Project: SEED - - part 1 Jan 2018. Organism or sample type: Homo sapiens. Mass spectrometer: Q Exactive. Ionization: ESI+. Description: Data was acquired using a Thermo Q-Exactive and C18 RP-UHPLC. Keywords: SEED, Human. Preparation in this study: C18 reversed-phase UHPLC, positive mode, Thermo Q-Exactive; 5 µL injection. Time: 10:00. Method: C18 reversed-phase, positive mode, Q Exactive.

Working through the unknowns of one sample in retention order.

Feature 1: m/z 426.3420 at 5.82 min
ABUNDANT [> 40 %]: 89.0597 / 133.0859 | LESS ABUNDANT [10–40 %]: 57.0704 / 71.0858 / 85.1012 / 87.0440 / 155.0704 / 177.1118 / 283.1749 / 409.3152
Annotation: [M+NH4]+ of C21H44O7; a weak lead is CCCCCCCCCOCCOCCOCCOCCOCCOCCO or something close to it. Likely class: Organooxygen compounds. Estimated probability 0.51.
Structure candidates for C21H44O7 [M+NH4]+, most likely first: CCCCCCCCCOCCOCCOCCOCCOCCOCCO 0.37; CC(C)CCCCCCOCCOCCOCCOCCOCCOCCO (in silico) 0.04; not listed 0.59
Peaks: m/z 57.0704 C4H9+; m/z 71.0858 C5H11+; m/z 85.1012 C6H13+; m/z 87.0440 C4H7O2+; m/z 89.0597 C4H9O2+; m/z 133.0859 C6H13O3+; m/z 155.0704 C8H11O3+; m/z 177.1118 C8H17O4+; m/z 283.1749 C12H27O7+; m/z 409.3152 C21H45O7+

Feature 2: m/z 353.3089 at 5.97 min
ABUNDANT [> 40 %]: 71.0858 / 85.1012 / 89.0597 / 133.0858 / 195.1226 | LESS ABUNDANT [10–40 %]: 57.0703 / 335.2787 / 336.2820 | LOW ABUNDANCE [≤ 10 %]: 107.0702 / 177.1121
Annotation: [M+NH4]+ of C18H38O5; a weak lead is 2-[2-[2-(2-decoxyethoxy)ethoxy]ethoxy]ethanol, CCCCCCCCCCOCCOCCOCCOCCO or something close to it. The selected precursor is its M+1 isotope peak. Estimated probability 0.51.

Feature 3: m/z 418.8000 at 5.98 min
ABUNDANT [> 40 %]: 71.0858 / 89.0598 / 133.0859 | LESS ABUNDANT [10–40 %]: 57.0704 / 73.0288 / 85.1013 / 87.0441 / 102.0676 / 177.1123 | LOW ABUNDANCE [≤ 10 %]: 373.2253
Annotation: By mass alone: 133.0859 C6H13O3+, 89.0598 C4H9O2+, 87.0441 C4H7O2+, 85.1013 C6H13+, 73.0288 C3H5O2+, 71.0858 C5H11+, 57.0704 C4H9+. No confident formula. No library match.

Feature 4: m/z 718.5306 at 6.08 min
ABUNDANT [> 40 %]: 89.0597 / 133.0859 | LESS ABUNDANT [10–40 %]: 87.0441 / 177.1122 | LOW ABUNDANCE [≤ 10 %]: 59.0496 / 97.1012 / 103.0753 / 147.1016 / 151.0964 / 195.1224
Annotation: Ion C35H76NO13+, likely [M+NH4]+ of C35H72O13; structure open. Likely class: Organooxygen compounds. Estimated probability 0.75.
Structure candidates for C35H72O13 [M+NH4]+, most likely first: CCCCCCCCCCCOCCOCCOCCOCCOCCOCCOCCOCCOCCOCCOCCOCCO 0.49; not listed 0.51
Peaks: m/z 59.0496 C3H7O+; m/z 87.0441 C4H7O2+; m/z 89.0597 C4H9O2+; m/z 97.1012 C7H13+; m/z 103.0753 C5H11O2+; m/z 133.0859 C6H13O3+; m/z 147.1016 C7H15O3+; m/z 177.1122 C8H17O4+

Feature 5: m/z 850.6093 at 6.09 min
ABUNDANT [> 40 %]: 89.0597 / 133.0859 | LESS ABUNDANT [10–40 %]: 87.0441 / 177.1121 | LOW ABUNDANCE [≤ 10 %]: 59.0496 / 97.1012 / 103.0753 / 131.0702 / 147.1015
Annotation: [M+NH4]+ of C41H84O16; a weak lead is CCCCCCCCCCCOCCOCCOCCOCCOCCOCCOCCOCCOCCOCCOCCOCCOCCOCCOCCO or something close to it. Likely class: Organooxygen compounds. Estimated probability 0.52.
Structure candidates for C41H84O16 [M+NH4]+, most likely first: CCCCCCCCCCCOCCOCCOCCOCCOCCOCCOCCOCCOCCOCCOCCOCCOCCOCCOCCO 0.40; not listed 0.60
Peaks: m/z 59.0496 C3H7O+; m/z 87.0441 C4H7O2+; m/z 89.0597 C4H9O2+; m/z 103.0753 C5H11O2+; m/z 131.0702 C6H11O3+; m/z 133.0859 C6H13O3+; m/z 177.1121 C8H17O4+

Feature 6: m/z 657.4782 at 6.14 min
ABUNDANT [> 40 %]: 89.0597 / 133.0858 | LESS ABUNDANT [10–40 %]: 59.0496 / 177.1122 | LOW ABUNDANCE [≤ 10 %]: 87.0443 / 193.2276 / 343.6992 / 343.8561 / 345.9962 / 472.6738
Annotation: [M+H]+ of C33H68O12; a weak lead is CCCCCCCCCCCOCCOCCOCCOCCOCCOCCOCCOCCOCCOCCOCCO or something close to it. Likely class: Organooxygen compounds. Estimated probability 0.59.
Structure candidates for C33H68O12 [M+H]+, most likely first: CCCCCCCCCCCOCCOCCOCCOCCOCCOCCOCCOCCOCCOCCOCCO 0.59; not listed 0.41
Peaks: m/z 59.0496 C3H7O+; m/z 87.0443 C4H7O2+; m/z 89.0597 C4H9O2+; m/z 133.0858 C6H13O3+; m/z 177.1122 C8H17O4+

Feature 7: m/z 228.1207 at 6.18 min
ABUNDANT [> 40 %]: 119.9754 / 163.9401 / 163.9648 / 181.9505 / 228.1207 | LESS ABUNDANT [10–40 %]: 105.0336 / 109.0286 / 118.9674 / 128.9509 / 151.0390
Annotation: The ion is C9H19NNaO4+. This ion alone may not settle the call. Some main peaks are unassigned, so the spectrum may be mixed.

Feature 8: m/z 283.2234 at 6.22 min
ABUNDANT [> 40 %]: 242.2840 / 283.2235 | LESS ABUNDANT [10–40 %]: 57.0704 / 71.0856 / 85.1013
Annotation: By mass alone: 85.1013 C6H13+, 71.0856 C5H11+, 57.0704 C4H9+. No confident formula. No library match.

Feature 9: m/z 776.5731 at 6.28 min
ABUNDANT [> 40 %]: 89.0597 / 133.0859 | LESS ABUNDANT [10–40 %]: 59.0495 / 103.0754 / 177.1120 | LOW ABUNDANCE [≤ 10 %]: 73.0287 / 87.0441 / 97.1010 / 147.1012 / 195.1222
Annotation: Best ion formula, uncertain: C38H82NO14+. Estimated probability 0.59.
Structure candidates for C38H78O14 [M+NH4]+, most likely first: CCCCCCCCCCCCOCCOCCOCCOCCOCCOCCOCCOCCOCCOCCOCCOCCOCCO 0.46; not listed 0.54
Peaks: m/z 59.0495 C3H7O+; m/z 73.0287 C3H5O2+; m/z 87.0441 C4H7O2+; m/z 89.0597 C4H9O2+; m/z 97.1010 C7H13+; m/z 103.0754 C5H11O2+; m/z 133.0859 C6H13O3+; m/z 147.1012 C7H15O3+; m/z 177.1120 C8H17O4+; m/z 195.1222 C8H19O5+

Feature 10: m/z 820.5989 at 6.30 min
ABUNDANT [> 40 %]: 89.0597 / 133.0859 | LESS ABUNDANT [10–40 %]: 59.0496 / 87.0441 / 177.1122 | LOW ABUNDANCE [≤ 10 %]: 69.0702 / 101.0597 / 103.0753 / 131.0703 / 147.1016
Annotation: [M+NH4]+ of C40H82O15; a weak lead is CCCCCCCCCCCCOCCOCCOCCOCCOCCOCCOCCOCCOCCOCCOCCOCCOCCOCCO or something close to it. Likely class: Organooxygen compounds. Estimated probability 0.52.
Structure candidates for C40H82O15 [M+NH4]+, most likely first: CCCCCCCCCCCCOCCOCCOCCOCCOCCOCCOCCOCCOCCOCCOCCOCCOCCOCCO 0.52; not listed 0.48
Peaks: m/z 59.0496 C3H7O+; m/z 69.0702 C5H9+; m/z 87.0441 C4H7O2+; m/z 89.0597 C4H9O2+; m/z 101.0597 C5H9O2+; m/z 103.0753 C5H11O2+; m/z 131.0703 C6H11O3+; m/z 133.0859 C6H13O3+; m/z 147.1016 C7H15O3+; m/z 177.1122 C8H17O4+

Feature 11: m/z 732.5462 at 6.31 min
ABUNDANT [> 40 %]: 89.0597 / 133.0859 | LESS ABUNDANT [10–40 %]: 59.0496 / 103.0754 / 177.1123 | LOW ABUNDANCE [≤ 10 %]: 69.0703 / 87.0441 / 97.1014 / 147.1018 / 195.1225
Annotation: [M+NH4]+ of C36H74O13; a weak lead is CCCCCCCCCCCCOCCOCCOCCOCCOCCOCCOCCOCCOCCOCCOCCOCCO or something close to it. Estimated probability 0.55.
Structure candidates for C36H74O13 [M+NH4]+, most likely first: CCCCCCCCCCCCOCCOCCOCCOCCOCCOCCOCCOCCOCCOCCOCCOCCO 0.55; CCCCCCCCCCCCC(O)COCCOCCOCCOCCOCCOCCOCCOCCOCCOCCOCCO 0.03; not listed 0.42
Peaks: m/z 59.0496 C3H7O+; m/z 69.0703 C5H9+; m/z 87.0441 C4H7O2+; m/z 89.0597 C4H9O2+; m/z 97.1014 C7H13+; m/z 103.0754 C5H11O2+; m/z 133.0859 C6H13O3+; m/z 147.1018 C7H15O3+; m/z 177.1123 C8H17O4+; m/z 195.1225 C8H19O5+

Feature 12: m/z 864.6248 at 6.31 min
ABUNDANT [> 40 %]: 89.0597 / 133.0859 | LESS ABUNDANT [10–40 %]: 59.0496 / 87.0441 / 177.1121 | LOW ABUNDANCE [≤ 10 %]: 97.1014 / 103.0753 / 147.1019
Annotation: Ion C42H90NO16+, likely [M+NH4]+ of C42H86O16; structure open. Likely class: Organooxygen compounds. Estimated probability 0.88.
Structure candidates for C42H86O16 [M+NH4]+, most likely first: CCCCCCCCCCCCOCCOCCOCCOCCOCCOCCOCCOCCOCCOCCOCCOCCOCCOCCOCCO 0.30; not listed 0.70
Peaks: m/z 59.0496 C3H7O+; m/z 87.0441 C4H7O2+; m/z 89.0597 C4H9O2+; m/z 103.0753 C5H11O2+; m/z 133.0859 C6H13O3+; m/z 147.1019 C7H15O3+; m/z 177.1121 C8H17O4+

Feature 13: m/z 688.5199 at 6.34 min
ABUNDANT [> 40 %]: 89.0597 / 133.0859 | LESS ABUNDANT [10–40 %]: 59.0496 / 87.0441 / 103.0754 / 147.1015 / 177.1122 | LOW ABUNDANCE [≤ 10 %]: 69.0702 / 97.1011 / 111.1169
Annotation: [M+NH4]+ of C34H70O12; a weak lead is CCCCCCCCCCCCOCCOCCOCCOCCOCCOCCOCCOCCOCCOCCOCCO or something close to it. Likely class: Organooxygen compounds. Estimated probability 0.62.
Structure candidates for C34H70O12 [M+NH4]+, most likely first: CCCCCCCCCCCCOCCOCCOCCOCCOCCOCCOCCOCCOCCOCCOCCO 0.62; not listed 0.38
Peaks: m/z 59.0496 C3H7O+; m/z 69.0702 C5H9+; m/z 87.0441 C4H7O2+; m/z 89.0597 C4H9O2+; m/z 97.1011 C7H13+; m/z 103.0754 C5H11O2+; m/z 111.1169 C8H15+; m/z 133.0859 C6H13O3+; m/z 147.1015 C7H15O3+; m/z 177.1122 C8H17O4+

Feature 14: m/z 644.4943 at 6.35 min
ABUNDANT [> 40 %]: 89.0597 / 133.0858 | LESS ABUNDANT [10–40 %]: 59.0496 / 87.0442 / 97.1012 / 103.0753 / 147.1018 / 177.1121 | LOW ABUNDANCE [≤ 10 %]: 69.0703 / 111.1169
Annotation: Ion C32H70NO11+, likely [M+NH4]+ of C32H66O11; structure open. Likely class: Organooxygen compounds. Estimated probability 0.75.
Structure candidates for C32H66O11 [M+NH4]+, most likely first: CCCCCCCCCCCCOCCOCCOCCOCCOCCOCCOCCOCCOCCOCCO 0.43; not listed 0.57
Peaks: m/z 59.0496 C3H7O+; m/z 69.0703 C5H9+; m/z 87.0442 C4H7O2+; m/z 89.0597 C4H9O2+; m/z 97.1012 C7H13+; m/z 103.0753 C5H11O2+; m/z 111.1169 C8H15+; m/z 133.0858 C6H13O3+; m/z 147.1018 C7H15O3+; m/z 177.1121 C8H17O4+

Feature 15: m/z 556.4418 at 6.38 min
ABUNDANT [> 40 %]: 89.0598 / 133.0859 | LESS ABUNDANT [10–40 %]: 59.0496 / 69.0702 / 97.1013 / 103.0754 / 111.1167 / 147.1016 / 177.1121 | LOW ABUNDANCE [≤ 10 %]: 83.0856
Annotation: Ion C28H62NO9+, likely [M+NH4]+ of C28H58O9; structure open. Likely class: Organooxygen compounds. Estimated probability 0.89.
Structure candidates for C28H58O9 [M+NH4]+, most likely first: Octaethylene glycol monododecyl ether, CCCCCCCCCCCCOCCOCCOCCOCCOCCOCCOCCOCCO 0.47; CCCCCCCCCCCCC(O)COCCOCCOCCOCCOCCOCCOCCO 0.03; not listed 0.50
Peaks: m/z 59.0496 C3H7O+; m/z 69.0702 C5H9+; m/z 83.0856 C6H11+; m/z 89.0598 C4H9O2+; m/z 97.1013 C7H13+; m/z 103.0754 C5H11O2+; m/z 111.1167 C8H15+; m/z 133.0859 C6H13O3+; m/z 147.1016 C7H15O3+; m/z 177.1121 C8H17O4+

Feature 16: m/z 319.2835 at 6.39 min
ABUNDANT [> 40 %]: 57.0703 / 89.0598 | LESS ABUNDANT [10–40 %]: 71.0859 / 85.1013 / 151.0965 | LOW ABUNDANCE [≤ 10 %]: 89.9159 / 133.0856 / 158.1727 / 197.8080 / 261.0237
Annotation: Ion C18H39O4+, likely [M+H]+ of C18H38O4; structure open. Likely class: Organooxygen compounds. Estimated probability 0.96.
Structure candidates for C18H38O4 [M+H]+, most likely first: Triethylene Glycol Monododecyl Ether, CCCCCCCCCCCCOCCOCCOCCO 0.30; not listed 0.70
Peaks: m/z 57.0703 C4H9+; m/z 71.0859 C5H11+; m/z 85.1013 C6H13+; m/z 151.0965 C6H15O4+

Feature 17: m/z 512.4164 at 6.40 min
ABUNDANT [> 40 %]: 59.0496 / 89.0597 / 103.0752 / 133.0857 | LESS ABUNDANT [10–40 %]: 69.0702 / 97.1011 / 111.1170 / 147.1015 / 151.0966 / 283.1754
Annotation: Best ion formula, uncertain: C26H58NO8+. A better scan would help confirm this. Estimated probability 0.70.
Structure candidates for C26H54O8 [M+NH4]+, most likely first: Dodecylheptaglycol, CCCCCCCCCCCCOCCOCCOCCOCCOCCOCCOCCO 0.34; not listed 0.66
Peaks: m/z 59.0496 C3H7O+; m/z 69.0702 C5H9+; m/z 89.0597 C4H9O2+; m/z 97.1011 C7H13+; m/z 103.0752 C5H11O2+; m/z 111.1170 C8H15+; m/z 133.0857 C6H13O3+; m/z 147.1015 C7H15O3+; m/z 151.0966 C6H15O4+; m/z 283.1754 C12H27O7+

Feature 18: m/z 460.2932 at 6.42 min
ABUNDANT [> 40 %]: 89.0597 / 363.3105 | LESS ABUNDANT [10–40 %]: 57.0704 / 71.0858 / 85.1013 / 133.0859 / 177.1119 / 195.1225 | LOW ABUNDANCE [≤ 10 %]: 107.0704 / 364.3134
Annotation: Likely CCCCCCCCCCCCOCCOCCOCCOCCOS(=O)(=O)O or a close isomer (C20H42O8S, [M+NH4]+). Likely class: Organic sulfuric acids and derivatives. Estimated probability 0.74.
Structure candidates for C20H42O8S [M+NH4]+, most likely first: CCCCCCCCCCCCOCCOCCOCCOCCOS(=O)(=O)O 0.74; not listed 0.26
Peaks: m/z 57.0704 C4H9+; m/z 71.0858 C5H11+; m/z 85.1013 C6H13+; m/z 89.0597 C4H9O2+; m/z 133.0859 C6H13O3+; m/z 177.1119 C8H17O4+; m/z 195.1225 C8H19O5+; m/z 363.3105 C20H43O5+

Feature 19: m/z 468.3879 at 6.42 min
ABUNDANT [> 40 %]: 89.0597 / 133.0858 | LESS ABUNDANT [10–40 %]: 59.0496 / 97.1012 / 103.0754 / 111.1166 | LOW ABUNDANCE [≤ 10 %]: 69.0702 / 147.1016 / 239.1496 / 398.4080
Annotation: Best ion formula, uncertain: C24H54NO7+. A better scan would help confirm this. Estimated probability 0.58.
Structure candidates for C24H50O7 [M+NH4]+, most likely first: Hexaethylene glycol monododecyl ether, CCCCCCCCCCCCOCCOCCOCCOCCOCCOCCO 0.30; not listed 0.70
Peaks: m/z 59.0496 C3H7O+; m/z 69.0702 C5H9+; m/z 97.1012 C7H13+; m/z 103.0754 C5H11O2+; m/z 111.1166 C8H15+; m/z 147.1016 C7H15O3+; m/z 239.1496 C10H23O6+

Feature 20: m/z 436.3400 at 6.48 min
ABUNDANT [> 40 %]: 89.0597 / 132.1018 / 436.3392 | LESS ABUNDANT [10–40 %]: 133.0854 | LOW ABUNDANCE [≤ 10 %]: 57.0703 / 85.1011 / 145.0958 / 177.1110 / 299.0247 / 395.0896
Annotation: By mass alone: 89.0597 C4H9O2+, 85.1011 C6H13+, 57.0703 C4H9+. No confident formula. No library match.

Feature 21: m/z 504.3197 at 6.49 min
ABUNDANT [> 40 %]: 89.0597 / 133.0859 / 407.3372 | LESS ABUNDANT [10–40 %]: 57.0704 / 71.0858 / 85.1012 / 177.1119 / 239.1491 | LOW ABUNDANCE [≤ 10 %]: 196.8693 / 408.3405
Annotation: Likely C12-alkyl-5-ethoxy-sulfate, CCCCCCCCCCCCOCCOCCOCCOCCOCCOS(=O)(=O)O or a close isomer (C22H46O9S, [M+NH4]+). Estimated probability 0.71.
Structure candidates for C22H46O9S [M+NH4]+, most likely first: C12-alkyl-5-ethoxy-sulfate, CCCCCCCCCCCCOCCOCCOCCOCCOCCOS(=O)(=O)O 0.71; not listed 0.29
Peaks: m/z 57.0704 C4H9+; m/z 71.0858 C5H11+; m/z 85.1012 C6H13+; m/z 89.0597 C4H9O2+; m/z 133.0859 C6H13O3+; m/z 177.1119 C8H17O4+; m/z 239.1491 C10H23O6+; m/z 407.3372 C22H47O6+

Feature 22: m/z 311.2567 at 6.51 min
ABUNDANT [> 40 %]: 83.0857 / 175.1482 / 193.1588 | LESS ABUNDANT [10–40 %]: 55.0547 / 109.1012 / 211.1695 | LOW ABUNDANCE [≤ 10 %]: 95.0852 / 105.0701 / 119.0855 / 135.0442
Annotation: By mass alone: 109.1012 C8H13+, 105.0701 C8H9+, 95.0852 C7H11+, 83.0857 C6H11+, 55.0547 C4H7+. Ranked ion formulas (unconfirmed): C19H35O3+, score 0.16. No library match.

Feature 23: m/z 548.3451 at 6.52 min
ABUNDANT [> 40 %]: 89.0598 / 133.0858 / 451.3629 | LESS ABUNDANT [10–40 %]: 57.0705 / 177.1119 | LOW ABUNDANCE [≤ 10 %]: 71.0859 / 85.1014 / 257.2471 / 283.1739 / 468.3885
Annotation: [M+NH4]+ of C24H50O10S; a weak lead is CCCCCCCCCCCCOCCOCCOCCOCCOCCOCCOS(=O)(=O)O or something close to it. Likely class: Organic sulfuric acids and derivatives. Estimated probability 0.57.
Structure candidates for C24H50O10S [M+NH4]+, most likely first: CCCCCCCCCCCCOCCOCCOCCOCCOCCOCCOS(=O)(=O)O 0.57; not listed 0.43
Peaks: m/z 57.0705 C4H9+; m/z 71.0859 C5H11+; m/z 85.1014 C6H13+; m/z 89.0598 C4H9O2+; m/z 133.0858 C6H13O3+; m/z 177.1119 C8H17O4+; m/z 257.2471 C16H33O2+; m/z 451.3629 C24H51O7+

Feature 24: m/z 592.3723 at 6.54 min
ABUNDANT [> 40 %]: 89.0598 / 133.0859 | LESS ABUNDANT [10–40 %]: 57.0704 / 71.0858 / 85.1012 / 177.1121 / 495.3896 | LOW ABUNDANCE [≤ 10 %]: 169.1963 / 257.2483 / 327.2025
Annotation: [M+NH4]+ of C26H54O11S; a weak lead is CCCCCCCCCCCCOCCOCCOCCOCCOCCOCCOCCOS(=O)(=O)O or something close to it. Likely class: Organic sulfuric acids and derivatives. Estimated probability 0.63.
Structure candidates for C26H54O11S [M+NH4]+, most likely first: CCCCCCCCCCCCOCCOCCOCCOCCOCCOCCOCCOS(=O)(=O)O 0.63; not listed 0.37
Peaks: m/z 57.0704 C4H9+; m/z 71.0858 C5H11+; m/z 85.1012 C6H13+; m/z 89.0598 C4H9O2+; m/z 133.0859 C6H13O3+; m/z 177.1121 C8H17O4+; m/z 257.2483 C16H33O2+; m/z 327.2025 C14H31O8+; m/z 495.3896 C26H55O8+

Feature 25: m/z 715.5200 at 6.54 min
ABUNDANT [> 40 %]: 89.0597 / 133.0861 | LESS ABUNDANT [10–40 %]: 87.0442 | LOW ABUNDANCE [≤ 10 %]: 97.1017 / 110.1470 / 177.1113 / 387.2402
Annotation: Ion C36H75O13+, likely [M+H]+ of C36H74O13; structure open. Likely class: Organooxygen compounds. Estimated probability 0.88.
Structure candidates for C36H74O13 [M+H]+, most likely first: CCCCCCCCCCCCOCCOCCOCCOCCOCCOCCOCCOCCOCCOCCOCCOCCO 0.30; not listed 0.70
Peaks: m/z 87.0442 C4H7O2+; m/z 89.0597 C4H9O2+; m/z 97.1017 C7H13+; m/z 133.0861 C6H13O3+; m/z 177.1113 C8H17O4+

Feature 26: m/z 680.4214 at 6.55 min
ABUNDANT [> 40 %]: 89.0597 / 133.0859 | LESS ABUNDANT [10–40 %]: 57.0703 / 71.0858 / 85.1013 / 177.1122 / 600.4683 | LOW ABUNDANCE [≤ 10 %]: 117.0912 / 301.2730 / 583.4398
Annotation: [M+NH4]+ of C30H62O13S; a weak lead is CCCCCCCCCCCCOCCOCCOCCOCCOCCOCCOCCOCCOCCOS(=O)(=O)O or something close to it. Likely class: Organic sulfuric acids and derivatives. Estimated probability 0.56.
Structure candidates for C30H62O13S [M+NH4]+, most likely first: CCCCCCCCCCCCOCCOCCOCCOCCOCCOCCOCCOCCOCCOS(=O)(=O)O 0.56; not listed 0.44
Peaks: m/z 57.0703 C4H9+; m/z 71.0858 C5H11+; m/z 85.1013 C6H13+; m/z 89.0597 C4H9O2+; m/z 117.0912 C6H13O2+; m/z 133.0859 C6H13O3+; m/z 177.1122 C8H17O4+; m/z 301.2730 C18H37O3+; m/z 583.4398 C30H63O10+

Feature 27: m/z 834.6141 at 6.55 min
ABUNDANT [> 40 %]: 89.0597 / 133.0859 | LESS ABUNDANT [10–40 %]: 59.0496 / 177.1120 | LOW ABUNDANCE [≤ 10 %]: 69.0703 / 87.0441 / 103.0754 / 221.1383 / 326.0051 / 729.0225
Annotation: [M+NH4]+ of C41H84O15; a weak lead is CCCCCCCCCCCCCOCCOCCOCCOCCOCCOCCOCCOCCOCCOCCOCCOCCOCCOCCO or something close to it. Estimated probability 0.51.
Structure candidates for C41H84O15 [M+NH4]+, most likely first: CCCCCCCCCCCCCOCCOCCOCCOCCOCCOCCOCCOCCOCCOCCOCCOCCOCCOCCO 0.39; not listed 0.61
Peaks: m/z 59.0496 C3H7O+; m/z 69.0703 C5H9+; m/z 87.0441 C4H7O2+; m/z 89.0597 C4H9O2+; m/z 103.0754 C5H11O2+; m/z 133.0859 C6H13O3+; m/z 177.1120 C8H17O4+

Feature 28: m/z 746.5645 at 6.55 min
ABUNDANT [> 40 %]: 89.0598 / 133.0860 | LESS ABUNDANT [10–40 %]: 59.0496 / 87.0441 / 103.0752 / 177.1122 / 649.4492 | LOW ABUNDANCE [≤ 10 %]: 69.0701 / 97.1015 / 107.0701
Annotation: By mass alone: 133.0860 C6H13O3+, 97.1015 C7H13+, 89.0598 C4H9O2+, 87.0441 C4H7O2+, 69.0701 C5H9+, 59.0496 C3H7O+. No confident formula. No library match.

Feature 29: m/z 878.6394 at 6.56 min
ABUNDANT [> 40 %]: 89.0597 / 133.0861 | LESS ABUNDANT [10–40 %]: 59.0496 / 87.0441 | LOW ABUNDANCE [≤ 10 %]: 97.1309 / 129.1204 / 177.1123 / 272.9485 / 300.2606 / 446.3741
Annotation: Best ion formula, uncertain: C43H92NO16+. Estimated probability 0.62.
Structure candidates for C43H88O16 [M+NH4]+, most likely first: CCCCCCCCCCCCCOCCOCCOCCOCCOCCOCCOCCOCCOCCOCCOCCOCCOCCOCCOCCO 0.34; not listed 0.66
Peaks: m/z 59.0496 C3H7O+; m/z 87.0441 C4H7O2+; m/z 89.0597 C4H9O2+; m/z 133.0861 C6H13O3+; m/z 177.1123 C8H17O4+

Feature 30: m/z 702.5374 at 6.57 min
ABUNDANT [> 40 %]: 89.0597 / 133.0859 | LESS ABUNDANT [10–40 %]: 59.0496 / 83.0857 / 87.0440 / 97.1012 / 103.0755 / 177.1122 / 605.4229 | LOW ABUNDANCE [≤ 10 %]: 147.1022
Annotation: Best ion formula, uncertain: C35H76NO12+. Estimated probability 0.65.
Structure candidates for C35H72O12 [M+NH4]+, most likely first: CCCCCCCCCCCCCOCCOCCOCCOCCOCCOCCOCCOCCOCCOCCOCCO 0.14; not listed 0.86
Peaks: m/z 59.0496 C3H7O+; m/z 83.0857 C6H11+; m/z 87.0440 C4H7O2+; m/z 89.0597 C4H9O2+; m/z 97.1012 C7H13+; m/z 103.0755 C5H11O2+; m/z 133.0859 C6H13O3+; m/z 147.1022 C7H15O3+; m/z 177.1122 C8H17O4+

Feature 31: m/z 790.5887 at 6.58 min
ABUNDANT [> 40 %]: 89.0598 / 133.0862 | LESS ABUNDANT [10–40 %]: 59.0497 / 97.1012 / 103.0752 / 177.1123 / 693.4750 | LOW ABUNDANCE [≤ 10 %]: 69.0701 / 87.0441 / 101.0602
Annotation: Best ion formula, uncertain: C39H84NO14+. Estimated probability 0.58.
Structure candidates for C39H80O14 [M+NH4]+, most likely first: CCCCCCCCCCCCCOCCOCCOCCOCCOCCOCCOCCOCCOCCOCCOCCOCCOCCO 0.47; not listed 0.53
Peaks: m/z 59.0497 C3H7O+; m/z 69.0701 C5H9+; m/z 87.0441 C4H7O2+; m/z 89.0598 C4H9O2+; m/z 97.1012 C7H13+; m/z 101.0602 C5H9O2+; m/z 103.0752 C5H11O2+; m/z 133.0862 C6H13O3+; m/z 177.1123 C8H17O4+

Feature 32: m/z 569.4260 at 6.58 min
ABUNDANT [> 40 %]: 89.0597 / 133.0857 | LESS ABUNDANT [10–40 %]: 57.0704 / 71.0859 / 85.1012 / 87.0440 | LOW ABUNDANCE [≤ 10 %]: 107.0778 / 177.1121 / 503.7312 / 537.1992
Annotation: [M+H]+ of C29H60O10; a weak lead is CCCCCCCCCCCOCCOCCOCCOCCOCCOCCOCCOCCOCCO or something close to it. Estimated probability 0.52.
Structure candidates for C29H60O10 [M+H]+, most likely first: CCCCCCCCCCCOCCOCCOCCOCCOCCOCCOCCOCCOCCO 0.52; not listed 0.48
Peaks: m/z 57.0704 C4H9+; m/z 71.0859 C5H11+; m/z 85.1012 C6H13+; m/z 87.0440 C4H7O2+; m/z 89.0597 C4H9O2+; m/z 133.0857 C6H13O3+; m/z 177.1121 C8H17O4+

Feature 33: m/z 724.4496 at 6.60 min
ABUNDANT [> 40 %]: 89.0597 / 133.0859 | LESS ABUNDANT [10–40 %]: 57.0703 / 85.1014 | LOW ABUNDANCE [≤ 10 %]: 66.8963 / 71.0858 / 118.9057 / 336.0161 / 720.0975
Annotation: [M+NH4]+ of C32H66O14S; a weak lead is CCCCCCCCCCCCOCCOCCOCCOCCOCCOCCOCCOCCOCCOCCOS(=O)(=O)O or something close to it. Likely class: Organic sulfuric acids and derivatives. Estimated probability 0.59.
Structure candidates for C32H66O14S [M+NH4]+, most likely first: CCCCCCCCCCCCOCCOCCOCCOCCOCCOCCOCCOCCOCCOCCOS(=O)(=O)O 0.59; not listed 0.41
Peaks: m/z 57.0703 C4H9+; m/z 71.0858 C5H11+; m/z 85.1014 C6H13+; m/z 89.0597 C4H9O2+; m/z 133.0859 C6H13O3+

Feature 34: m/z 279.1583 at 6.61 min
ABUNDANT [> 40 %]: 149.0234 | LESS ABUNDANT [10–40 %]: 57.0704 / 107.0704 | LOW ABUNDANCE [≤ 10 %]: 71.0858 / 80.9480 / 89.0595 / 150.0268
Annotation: Ranked ion formulas (unconfirmed): C16H23O4+, score 0.79. The first would be C16H22O4 as [M+H]+. If C16H23O4+: fragments: 149.0234 C8H5O3+, 107.0704 C4H11O3+, 71.0858 C5H11+, 57.0704 C4H9+. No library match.
